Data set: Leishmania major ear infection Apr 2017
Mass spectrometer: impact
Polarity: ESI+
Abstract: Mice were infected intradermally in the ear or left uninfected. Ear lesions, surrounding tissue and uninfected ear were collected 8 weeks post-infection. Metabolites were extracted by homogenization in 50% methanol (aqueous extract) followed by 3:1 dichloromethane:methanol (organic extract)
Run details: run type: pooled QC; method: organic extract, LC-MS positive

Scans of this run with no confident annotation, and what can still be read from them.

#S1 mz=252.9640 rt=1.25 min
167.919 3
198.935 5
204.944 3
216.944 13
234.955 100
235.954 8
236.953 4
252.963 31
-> Reads as inorganic or metal-containing ion. Estimated probability 0.80.

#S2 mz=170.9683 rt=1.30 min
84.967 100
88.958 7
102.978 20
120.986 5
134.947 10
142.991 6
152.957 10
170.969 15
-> Reads as inorganic or metal-containing ion. Estimated probability 0.80.

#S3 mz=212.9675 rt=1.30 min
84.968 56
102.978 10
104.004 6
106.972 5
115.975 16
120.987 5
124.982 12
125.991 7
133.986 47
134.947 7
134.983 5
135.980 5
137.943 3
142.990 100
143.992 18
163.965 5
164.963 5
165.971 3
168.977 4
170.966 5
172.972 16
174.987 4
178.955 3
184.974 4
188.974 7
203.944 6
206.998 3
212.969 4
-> Reads as inorganic or metal-containing ion. Estimated probability 0.80.

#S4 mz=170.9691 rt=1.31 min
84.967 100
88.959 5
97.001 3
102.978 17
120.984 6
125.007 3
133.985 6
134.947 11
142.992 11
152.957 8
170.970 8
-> Reads as inorganic or metal-containing ion. Estimated probability 0.80.

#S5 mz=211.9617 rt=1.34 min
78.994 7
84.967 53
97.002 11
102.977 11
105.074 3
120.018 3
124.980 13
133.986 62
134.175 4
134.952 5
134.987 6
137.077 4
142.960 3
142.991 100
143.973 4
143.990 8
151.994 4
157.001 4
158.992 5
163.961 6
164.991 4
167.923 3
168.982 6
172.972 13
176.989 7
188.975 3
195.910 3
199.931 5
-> Reads as inorganic or metal-containing ion. Estimated probability 0.80.

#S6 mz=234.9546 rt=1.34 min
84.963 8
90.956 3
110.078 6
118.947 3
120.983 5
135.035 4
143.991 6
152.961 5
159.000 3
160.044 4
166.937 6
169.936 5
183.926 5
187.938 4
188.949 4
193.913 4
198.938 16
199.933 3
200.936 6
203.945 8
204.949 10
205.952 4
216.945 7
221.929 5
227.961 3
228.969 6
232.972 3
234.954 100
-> Mass differences fit H2O to 216.945, CH2O2 to 188.949.

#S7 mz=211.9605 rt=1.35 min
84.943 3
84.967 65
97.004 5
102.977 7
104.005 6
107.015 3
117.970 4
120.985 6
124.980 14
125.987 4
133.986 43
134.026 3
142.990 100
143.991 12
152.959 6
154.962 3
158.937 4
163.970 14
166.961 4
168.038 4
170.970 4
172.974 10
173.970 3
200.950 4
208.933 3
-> Reads as inorganic or metal-containing ion. Estimated probability 0.80.

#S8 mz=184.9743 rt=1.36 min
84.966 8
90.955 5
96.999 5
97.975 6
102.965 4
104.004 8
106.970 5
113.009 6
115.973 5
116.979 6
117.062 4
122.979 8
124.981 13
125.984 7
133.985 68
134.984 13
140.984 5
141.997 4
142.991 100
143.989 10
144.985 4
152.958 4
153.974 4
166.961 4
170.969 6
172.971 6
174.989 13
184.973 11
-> Reads as inorganic or metal-containing ion. Estimated probability 0.80.

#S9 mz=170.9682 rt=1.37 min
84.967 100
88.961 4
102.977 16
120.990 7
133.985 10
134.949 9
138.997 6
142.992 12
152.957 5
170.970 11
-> Reads as inorganic or metal-containing ion. Estimated probability 0.80.

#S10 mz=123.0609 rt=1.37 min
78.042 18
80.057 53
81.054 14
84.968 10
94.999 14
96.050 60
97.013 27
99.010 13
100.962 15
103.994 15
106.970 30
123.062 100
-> Mass differences fit HCN to 96.050, HNCO to 80.057.

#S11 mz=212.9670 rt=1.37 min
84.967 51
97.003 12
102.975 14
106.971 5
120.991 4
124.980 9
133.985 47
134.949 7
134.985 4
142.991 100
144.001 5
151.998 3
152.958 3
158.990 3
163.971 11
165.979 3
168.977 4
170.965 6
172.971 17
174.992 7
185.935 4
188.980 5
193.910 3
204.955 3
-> Reads as inorganic or metal-containing ion. Estimated probability 0.80.

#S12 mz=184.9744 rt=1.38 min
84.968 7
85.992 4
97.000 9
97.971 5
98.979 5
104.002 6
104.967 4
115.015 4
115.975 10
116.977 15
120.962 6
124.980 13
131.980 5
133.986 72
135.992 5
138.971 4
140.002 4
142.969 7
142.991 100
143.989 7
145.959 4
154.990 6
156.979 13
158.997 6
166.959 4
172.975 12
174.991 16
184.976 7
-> Reads as inorganic or metal-containing ion. Estimated probability 0.80.

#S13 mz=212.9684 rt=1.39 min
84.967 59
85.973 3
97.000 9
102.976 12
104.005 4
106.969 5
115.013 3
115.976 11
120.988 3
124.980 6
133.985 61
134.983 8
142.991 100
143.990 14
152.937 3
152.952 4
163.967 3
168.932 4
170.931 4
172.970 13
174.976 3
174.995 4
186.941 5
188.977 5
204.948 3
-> Reads as inorganic or metal-containing ion. Estimated probability 0.80.

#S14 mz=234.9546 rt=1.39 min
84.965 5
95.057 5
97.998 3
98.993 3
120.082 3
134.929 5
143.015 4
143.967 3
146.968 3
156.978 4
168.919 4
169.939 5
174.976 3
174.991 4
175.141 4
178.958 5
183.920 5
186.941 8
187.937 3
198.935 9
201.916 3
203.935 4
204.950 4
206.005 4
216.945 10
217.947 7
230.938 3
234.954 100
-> Mass differences fit H2O to 216.945, 2 H2O to 198.935.

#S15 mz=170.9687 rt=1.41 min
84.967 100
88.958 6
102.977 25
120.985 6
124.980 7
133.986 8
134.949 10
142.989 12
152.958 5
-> Reads as inorganic or metal-containing ion. Estimated probability 0.80.

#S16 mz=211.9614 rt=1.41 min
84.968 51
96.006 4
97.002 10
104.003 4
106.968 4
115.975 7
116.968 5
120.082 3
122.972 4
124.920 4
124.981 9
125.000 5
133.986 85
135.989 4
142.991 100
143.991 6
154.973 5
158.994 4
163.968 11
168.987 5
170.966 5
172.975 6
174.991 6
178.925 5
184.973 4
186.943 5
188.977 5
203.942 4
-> Reads as inorganic or metal-containing ion. Estimated probability 0.80.

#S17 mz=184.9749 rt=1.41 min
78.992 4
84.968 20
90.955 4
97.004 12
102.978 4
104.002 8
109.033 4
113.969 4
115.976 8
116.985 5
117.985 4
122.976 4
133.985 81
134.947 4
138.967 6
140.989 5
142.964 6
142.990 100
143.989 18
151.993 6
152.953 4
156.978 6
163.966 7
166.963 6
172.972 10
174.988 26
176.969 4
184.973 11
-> Reads as inorganic or metal-containing ion. Estimated probability 0.80.

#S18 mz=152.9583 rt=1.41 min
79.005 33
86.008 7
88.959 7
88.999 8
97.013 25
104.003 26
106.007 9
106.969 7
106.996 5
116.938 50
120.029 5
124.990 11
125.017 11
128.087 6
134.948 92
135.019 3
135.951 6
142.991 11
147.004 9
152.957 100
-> Mass differences fit H2O to 134.948, 2 H2O to 116.938.

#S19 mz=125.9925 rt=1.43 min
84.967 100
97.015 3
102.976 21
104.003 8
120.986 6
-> Reads as inorganic or metal-containing ion. Estimated probability 0.80.
